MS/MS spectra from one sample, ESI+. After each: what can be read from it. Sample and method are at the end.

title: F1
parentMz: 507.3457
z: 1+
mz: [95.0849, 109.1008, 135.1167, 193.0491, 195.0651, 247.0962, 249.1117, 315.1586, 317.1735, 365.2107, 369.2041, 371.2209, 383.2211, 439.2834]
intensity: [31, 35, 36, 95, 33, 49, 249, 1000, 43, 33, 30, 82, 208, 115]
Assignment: Tentative formulas, best first: C33H47O4+ 0.88. If C33H47O4+: main product ions: 439.2834 C28H39O4+, 383.2211 C24H31O4+, 371.2209 C23H31O4+, 317.1735 C19H25O4+, 315.1586 C19H23O4+, 249.1117 C14H17O4+, 247.0962 C14H15O4+, 193.0491 C10H9O4+. Precursor loses C5H8 to 439.2834. It comes off at 10.3 min.

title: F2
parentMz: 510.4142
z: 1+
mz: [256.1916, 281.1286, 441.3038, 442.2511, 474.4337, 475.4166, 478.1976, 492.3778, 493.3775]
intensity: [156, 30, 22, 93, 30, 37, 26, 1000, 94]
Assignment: Tentative formulas, best first: C30H56NO5+ 0.18. It comes off at 10.6 min.

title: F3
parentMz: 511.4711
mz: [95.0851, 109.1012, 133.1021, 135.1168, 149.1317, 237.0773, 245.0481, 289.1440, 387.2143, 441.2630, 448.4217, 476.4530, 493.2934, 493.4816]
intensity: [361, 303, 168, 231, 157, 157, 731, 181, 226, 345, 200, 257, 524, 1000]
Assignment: Tentative composition C32H63O4+. Another ion of the same compound would help confirm this. It comes off at 11.0 min.

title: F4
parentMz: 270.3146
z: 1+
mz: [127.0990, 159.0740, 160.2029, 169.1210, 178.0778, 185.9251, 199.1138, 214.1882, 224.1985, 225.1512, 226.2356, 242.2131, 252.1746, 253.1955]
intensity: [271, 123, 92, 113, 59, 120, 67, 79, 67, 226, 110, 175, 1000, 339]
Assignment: Tentative composition C18H40N+. Some main peaks are unassigned, so the spectrum may be mixed. It comes off at 11.8 min.

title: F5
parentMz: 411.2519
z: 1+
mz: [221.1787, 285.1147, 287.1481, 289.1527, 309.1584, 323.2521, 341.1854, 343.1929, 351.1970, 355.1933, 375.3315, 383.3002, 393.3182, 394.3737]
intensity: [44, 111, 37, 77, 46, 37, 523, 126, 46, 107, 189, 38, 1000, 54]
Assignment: Ion formula C26H35O4+; adduct and structure open. This scan alone may not settle the call. Some main peaks are unassigned, so the spectrum may be mixed. It comes off at 12.0 min.

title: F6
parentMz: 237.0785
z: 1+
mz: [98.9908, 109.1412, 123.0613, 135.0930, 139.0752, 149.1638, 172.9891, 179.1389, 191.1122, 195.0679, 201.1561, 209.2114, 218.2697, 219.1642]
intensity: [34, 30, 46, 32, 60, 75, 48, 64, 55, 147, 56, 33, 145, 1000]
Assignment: Precursor loses C2H2O to 195.0679. It comes off at 12.5 min.

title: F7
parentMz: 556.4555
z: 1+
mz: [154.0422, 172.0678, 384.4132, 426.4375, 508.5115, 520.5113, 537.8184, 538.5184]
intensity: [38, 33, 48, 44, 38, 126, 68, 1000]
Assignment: Ion formula C32H62NO6+; adduct and structure open. This scan alone may not settle the call. Some main peaks are unassigned, so the spectrum may be mixed. It comes off at 12.9 min.

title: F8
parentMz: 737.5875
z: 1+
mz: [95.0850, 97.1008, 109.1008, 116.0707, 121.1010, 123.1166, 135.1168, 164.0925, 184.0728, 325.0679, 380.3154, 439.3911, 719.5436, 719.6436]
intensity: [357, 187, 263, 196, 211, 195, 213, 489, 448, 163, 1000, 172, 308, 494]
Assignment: Low-mass fragments fit 164.0925 C7H10N5+, 135.1168 C10H15+, 123.1166 C9H15+, 121.1010 C9H13+, 116.0707 C5H10NO2+, 109.1008 C8H13+, 97.1008 C7H13+, 95.0850 C7H11+. It comes off at 13.7 min.

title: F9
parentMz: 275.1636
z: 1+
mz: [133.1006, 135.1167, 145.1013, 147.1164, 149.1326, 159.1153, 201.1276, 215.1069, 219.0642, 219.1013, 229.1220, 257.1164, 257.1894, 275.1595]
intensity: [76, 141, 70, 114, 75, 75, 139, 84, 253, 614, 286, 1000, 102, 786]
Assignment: Precursor loses C2H6O to 229.1220, C4H8 to 219.1013. Low-mass fragments fit 149.1326 C11H17+, 147.1164 C11H15+, 145.1013 C11H13+, 135.1167 C10H15+, 133.1006 C10H13+. It comes off at 14.5 min.

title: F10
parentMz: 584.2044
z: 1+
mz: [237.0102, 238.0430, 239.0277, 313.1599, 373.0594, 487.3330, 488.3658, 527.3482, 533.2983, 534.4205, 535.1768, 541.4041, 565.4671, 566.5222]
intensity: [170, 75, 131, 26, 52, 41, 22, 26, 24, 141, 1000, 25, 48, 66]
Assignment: Tentative formulas, best first: C29H34N3O8S+ 0.10. It comes off at 14.8 min.

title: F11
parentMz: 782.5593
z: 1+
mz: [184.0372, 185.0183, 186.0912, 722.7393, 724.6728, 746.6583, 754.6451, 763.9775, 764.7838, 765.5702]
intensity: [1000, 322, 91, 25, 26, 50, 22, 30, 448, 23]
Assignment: Tentatively the lipid PC 36:5 (C44H78NO8P, [M+H]+). What was isolated is the M+2 isotope of that ion. It comes off at 16.6 min.

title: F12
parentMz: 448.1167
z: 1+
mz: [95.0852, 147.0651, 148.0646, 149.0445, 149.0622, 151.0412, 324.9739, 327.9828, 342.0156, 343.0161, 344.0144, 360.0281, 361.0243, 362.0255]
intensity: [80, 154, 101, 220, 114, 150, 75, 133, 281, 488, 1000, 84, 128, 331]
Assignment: Low-mass fragments fit 147.0651 C6H11O4+, 95.0852 C7H11+. It comes off at 16.9 min.

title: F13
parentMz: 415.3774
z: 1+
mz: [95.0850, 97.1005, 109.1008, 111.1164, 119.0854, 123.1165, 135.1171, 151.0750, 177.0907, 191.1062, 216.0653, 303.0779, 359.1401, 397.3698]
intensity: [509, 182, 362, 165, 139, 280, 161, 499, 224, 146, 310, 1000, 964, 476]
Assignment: Ion C25H51O4+, likely [M+H]+ of C25H50O4; structure open. It comes off at 17.3 min.

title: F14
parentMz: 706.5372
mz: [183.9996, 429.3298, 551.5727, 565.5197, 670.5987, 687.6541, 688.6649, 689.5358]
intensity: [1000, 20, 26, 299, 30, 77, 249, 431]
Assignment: Tentative formulas, best first: C38H77NO8P+ 0.45. Precursor loses C2H8NO4P to 565.5197. It comes off at 17.8 min.

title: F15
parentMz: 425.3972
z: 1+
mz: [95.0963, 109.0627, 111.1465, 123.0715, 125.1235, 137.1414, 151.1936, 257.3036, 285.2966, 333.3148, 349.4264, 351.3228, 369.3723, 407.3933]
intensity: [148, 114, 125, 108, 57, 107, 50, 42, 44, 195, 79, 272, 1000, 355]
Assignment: Tentative composition C27H53O3+. It comes off at 19.8 min.

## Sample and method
Source given for the study: soil microbial community
Mass spectrometer: LTQ Orbitrap Velos Pro
Study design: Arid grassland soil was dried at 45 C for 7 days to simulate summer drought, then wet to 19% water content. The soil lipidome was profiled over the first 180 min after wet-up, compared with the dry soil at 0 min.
Treatment: dry soil, no rewetting
Method: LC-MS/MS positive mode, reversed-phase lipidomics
Time: 0 min after wet-up
Material: arid grassland soil
Title: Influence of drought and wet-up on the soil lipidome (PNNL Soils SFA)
